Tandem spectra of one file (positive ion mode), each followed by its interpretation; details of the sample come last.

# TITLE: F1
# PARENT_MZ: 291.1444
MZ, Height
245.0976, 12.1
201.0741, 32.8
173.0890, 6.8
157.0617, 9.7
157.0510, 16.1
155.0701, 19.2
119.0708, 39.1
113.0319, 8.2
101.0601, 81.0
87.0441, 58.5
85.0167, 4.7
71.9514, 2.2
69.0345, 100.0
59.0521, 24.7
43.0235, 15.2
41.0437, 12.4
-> [M+H]+ of C13H22O7; best candidate, uncertain: COC(=O)CC(C)OC(=O)CC(C)OC(=O)CC(C)O. Likely class: Carboxylic acids and derivatives. Observed at 3.7 min.
Structure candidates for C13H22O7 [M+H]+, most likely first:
  COC(=O)CC(C)OC(=O)CC(C)OC(=O)CC(C)O 0.51
  3-[3-(4-hydroxybutanoyloxy)pentanoyloxy]butanoic acid, CCC(CC(=O)OC(C)CC(=O)O)OC(=O)CCCO 0.04
  none of these 0.45
Assigned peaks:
  m/z 69.0345 C4H5O+
  m/z 87.0441 C4H7O2+
  m/z 101.0601 C5H9O2+
  m/z 119.0708 C5H11O3+
  m/z 155.0701 C8H11O3+
  m/z 157.0510 C7H9O4+

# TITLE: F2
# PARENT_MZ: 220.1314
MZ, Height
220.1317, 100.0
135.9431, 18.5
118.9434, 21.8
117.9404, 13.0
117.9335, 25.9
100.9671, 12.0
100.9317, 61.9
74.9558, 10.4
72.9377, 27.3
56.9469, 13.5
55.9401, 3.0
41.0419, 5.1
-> The ion is C11H19NNaO2+. Another ion of the same compound would help confirm this. Some main peaks are unassigned, so the spectrum may be mixed. Observed at 3.7 min.

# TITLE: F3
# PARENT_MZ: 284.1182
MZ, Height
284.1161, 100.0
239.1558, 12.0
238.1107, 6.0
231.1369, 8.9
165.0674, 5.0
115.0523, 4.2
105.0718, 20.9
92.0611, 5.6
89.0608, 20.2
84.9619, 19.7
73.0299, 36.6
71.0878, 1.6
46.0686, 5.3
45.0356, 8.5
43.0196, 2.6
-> Small ions: 89.0608 C4H9O2+, 73.0299 C3H5O2+. Observed at 3.8 min.

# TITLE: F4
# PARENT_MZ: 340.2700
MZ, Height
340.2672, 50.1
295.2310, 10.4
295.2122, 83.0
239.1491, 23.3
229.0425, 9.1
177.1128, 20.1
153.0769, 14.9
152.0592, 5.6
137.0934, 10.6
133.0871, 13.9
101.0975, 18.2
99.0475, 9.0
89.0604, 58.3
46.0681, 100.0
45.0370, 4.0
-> Precursor loses C2H7N to 295.2122. Small ions: 101.0975 C6H13O+, 89.0604 C4H9O2+. Observed at 3.8 min.

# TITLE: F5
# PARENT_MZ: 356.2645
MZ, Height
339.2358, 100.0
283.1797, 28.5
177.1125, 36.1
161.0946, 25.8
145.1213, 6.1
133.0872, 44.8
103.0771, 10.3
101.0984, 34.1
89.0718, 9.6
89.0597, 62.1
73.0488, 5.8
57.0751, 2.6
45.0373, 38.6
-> [M+NH4]+ of C16H34O7; best candidate, uncertain: CCCCOCCOCCOCCOCCOCCOCCO. Observed at 3.9 min.
Structure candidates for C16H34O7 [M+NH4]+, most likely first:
  CCCCOCCOCCOCCOCCOCCOCCO 0.63
  none of these 0.37
Assigned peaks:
  m/z 89.0597 C4H9O2+
  m/z 103.0771 C5H11O2+
  m/z 133.0872 C6H13O3+
  m/z 145.1213 C8H17O2+
  m/z 177.1125 C8H17O4+
  m/z 339.2358 C16H35O7+

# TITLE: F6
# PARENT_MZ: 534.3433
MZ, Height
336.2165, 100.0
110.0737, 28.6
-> C26H44N7O5+; most likely C26H43N7O5 as [M+H]+. No structure assigned. A better scan would help confirm this. Observed at 3.9 min.
Structure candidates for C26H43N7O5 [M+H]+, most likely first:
  CC(C)C1NC(=O)C(Cc2cnc[nH]2)NC(=O)C(C(C)C)NC(=O)C(C(C)C)NC(=O)C(C(C)C)NC1=O (in silico) 0.18
  none of these 0.82

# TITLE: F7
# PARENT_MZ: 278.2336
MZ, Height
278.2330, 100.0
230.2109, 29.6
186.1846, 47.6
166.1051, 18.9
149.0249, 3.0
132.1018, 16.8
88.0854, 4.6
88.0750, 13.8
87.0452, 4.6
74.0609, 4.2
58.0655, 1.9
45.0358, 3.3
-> C14H32NO4+; most likely C14H31NO4 as [M+H]+. No structure assigned. Observed at 3.9 min.
Structure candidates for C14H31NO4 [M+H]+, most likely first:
  CCCCCCCC[N+]([O-])(CCO)CCOCCO (in silico) 0.18
  3-[2,3-dihydroxypropyl(octyl)amino]propane-1,2-diol, CCCCCCCCN(CC(O)CO)CC(O)CO 0.04
  none of these 0.78
Assigned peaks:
  m/z 74.0609 C3H8NO+
  m/z 87.0452 C4H7O2+
  m/z 88.0750 C4H10NO+
  m/z 132.1018 C6H14NO2+
  m/z 186.1846 C11H24NO+
  m/z 230.2109 C13H28NO2+
  m/z 278.2330 C14H32NO4+ precursor

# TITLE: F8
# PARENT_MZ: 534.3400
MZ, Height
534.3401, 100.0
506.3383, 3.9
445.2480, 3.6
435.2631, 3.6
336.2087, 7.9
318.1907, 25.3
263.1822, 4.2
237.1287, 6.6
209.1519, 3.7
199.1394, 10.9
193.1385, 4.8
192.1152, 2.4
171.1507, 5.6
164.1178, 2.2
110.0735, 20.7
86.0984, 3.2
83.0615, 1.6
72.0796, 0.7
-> C26H44N7O5+; most likely C26H43N7O5 as [M+H]+. No structure assigned. A better scan would help confirm this. Observed at 4.0 min.
Structure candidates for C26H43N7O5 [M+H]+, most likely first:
  CC(C)C1NC(=O)C(Cc2cnc[nH]2)NC(=O)C(C(C)C)NC(=O)C(C(C)C)NC(=O)C(C(C)C)NC1=O (in silico) 0.18
  none of these 0.82
Assigned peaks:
  m/z 83.0615 C4H7N2+
  m/z 164.1178 C9H14N3+
  m/z 171.1507 C9H19N2O+
  m/z 237.1287 C17H17O+
  m/z 435.2631 C22H35N4O5+
  m/z 445.2480 C23H33N4O5+
  m/z 534.3401 C26H44N7O5+ precursor

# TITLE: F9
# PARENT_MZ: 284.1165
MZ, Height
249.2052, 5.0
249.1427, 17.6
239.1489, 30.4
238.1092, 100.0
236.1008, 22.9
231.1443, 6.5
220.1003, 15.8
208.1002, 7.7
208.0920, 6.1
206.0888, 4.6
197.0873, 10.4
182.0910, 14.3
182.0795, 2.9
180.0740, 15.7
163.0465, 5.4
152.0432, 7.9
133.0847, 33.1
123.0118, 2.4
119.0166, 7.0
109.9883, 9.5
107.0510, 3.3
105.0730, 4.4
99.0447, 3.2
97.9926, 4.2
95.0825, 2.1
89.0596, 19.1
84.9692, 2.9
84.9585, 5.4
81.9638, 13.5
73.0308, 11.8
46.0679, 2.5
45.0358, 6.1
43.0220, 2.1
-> Precursor loses CH2O2 + H2O to 220.1003. Small ions: 89.0596 C4H9O2+. Observed at 4.0 min.

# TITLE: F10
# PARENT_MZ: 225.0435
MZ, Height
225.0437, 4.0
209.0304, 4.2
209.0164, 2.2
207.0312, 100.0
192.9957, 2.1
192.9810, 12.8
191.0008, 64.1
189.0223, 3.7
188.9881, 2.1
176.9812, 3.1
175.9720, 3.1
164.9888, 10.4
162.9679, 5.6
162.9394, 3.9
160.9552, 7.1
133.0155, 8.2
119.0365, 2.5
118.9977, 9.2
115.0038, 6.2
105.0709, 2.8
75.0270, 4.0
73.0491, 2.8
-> Likely siloxane background ion. Observed at 4.1 min.

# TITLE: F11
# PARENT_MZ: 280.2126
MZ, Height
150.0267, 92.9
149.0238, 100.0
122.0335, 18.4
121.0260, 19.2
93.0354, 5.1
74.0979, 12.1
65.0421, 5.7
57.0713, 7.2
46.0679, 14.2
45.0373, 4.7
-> Small ions: 74.0979 C4H12N+, 57.0713 C4H9+. Observed at 4.2 min.

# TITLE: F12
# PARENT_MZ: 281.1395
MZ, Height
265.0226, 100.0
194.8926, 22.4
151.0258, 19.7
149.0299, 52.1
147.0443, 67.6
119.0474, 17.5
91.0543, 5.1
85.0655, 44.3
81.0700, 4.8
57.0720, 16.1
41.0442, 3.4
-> The ion is C15H21O5+. A better scan would help confirm this. Some main peaks are unassigned, so the spectrum may be mixed. Observed at 4.3 min.

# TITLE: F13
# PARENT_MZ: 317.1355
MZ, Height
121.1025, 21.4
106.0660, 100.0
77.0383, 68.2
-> Best ion formula, uncertain: C13H26KO6+. Another ion of the same compound would help confirm this. Observed at 4.3 min.

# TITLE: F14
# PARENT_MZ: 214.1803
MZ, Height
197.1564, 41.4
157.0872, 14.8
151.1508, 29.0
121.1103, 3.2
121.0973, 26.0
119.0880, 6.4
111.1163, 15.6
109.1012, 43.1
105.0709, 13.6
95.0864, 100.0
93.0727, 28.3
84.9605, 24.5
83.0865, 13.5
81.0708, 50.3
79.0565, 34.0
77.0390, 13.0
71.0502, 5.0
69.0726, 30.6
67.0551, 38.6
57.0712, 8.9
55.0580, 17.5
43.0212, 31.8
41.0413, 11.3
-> The ion is C12H24NO2+. A better scan would help confirm this. Observed at 4.3 min.

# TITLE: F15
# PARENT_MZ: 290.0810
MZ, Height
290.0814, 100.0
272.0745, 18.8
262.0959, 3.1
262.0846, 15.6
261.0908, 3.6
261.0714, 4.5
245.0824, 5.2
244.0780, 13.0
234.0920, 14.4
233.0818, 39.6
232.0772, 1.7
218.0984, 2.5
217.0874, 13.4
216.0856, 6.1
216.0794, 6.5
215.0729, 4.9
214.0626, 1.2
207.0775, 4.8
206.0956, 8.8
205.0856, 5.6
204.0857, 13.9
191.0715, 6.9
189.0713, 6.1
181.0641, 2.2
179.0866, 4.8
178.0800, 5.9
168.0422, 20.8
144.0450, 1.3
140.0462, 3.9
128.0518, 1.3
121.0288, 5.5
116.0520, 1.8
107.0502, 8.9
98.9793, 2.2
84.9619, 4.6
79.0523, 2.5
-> C18H12NO3+; most likely C18H11NO3 as [M+H]+. No structure assigned. Observed at 4.4 min.

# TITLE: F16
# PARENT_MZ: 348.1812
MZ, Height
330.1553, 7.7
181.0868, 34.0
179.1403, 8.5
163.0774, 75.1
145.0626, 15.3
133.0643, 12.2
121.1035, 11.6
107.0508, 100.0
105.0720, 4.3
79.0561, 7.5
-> [M+NH4]+ of C19H22O5; best candidate, uncertain: OCC(O)COc1ccc(Cc2ccc(OCC3CO3)cc2)cc1. Likely class: Benzene and substituted derivatives. Observed at 4.6 min.
Structure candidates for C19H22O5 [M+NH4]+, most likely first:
  OCC(O)COc1ccc(Cc2ccc(OCC3CO3)cc2)cc1 0.61
  none of these 0.39
Assigned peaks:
  m/z 107.0508 C7H7O+
  m/z 133.0643 C9H9O+
  m/z 163.0774 C10H11O2+
  m/z 181.0868 C10H13O3+

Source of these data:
Source given for the study: unidentified soil organisms
Acquired on: TripleTOF 5600
Run details: method: positive mode, TripleTOF 5600; material: soil
Study: Nitrogen deposition soil samples
